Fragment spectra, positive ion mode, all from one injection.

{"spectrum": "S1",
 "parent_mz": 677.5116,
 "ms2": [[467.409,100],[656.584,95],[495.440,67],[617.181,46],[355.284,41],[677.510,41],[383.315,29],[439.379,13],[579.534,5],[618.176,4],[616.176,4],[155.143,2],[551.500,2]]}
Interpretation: Ion formula probably C39H74KO6+. It comes off at 528 s.

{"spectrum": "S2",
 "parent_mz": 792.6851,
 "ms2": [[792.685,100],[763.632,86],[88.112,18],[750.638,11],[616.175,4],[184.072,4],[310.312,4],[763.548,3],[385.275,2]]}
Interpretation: Precursor loses C3H6 to 750.638. Small ions: 88.112 C5H14N+. It comes off at 529 s.

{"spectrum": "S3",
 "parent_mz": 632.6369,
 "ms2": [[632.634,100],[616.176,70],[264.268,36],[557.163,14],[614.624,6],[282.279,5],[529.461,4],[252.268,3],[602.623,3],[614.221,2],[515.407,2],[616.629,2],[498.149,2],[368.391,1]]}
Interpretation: Assigned ions: 614.624 C42H80NO+, 282.279 C18H36NO+, 264.268 C18H34N+, 252.268 C17H34N+. Ion formula probably C42H82NO2+. It comes off at 541 s.

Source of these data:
Organism: Mus musculus
Time: 10 months
Material: plasma
Treatment: maternal Western diet plus BPA
Study: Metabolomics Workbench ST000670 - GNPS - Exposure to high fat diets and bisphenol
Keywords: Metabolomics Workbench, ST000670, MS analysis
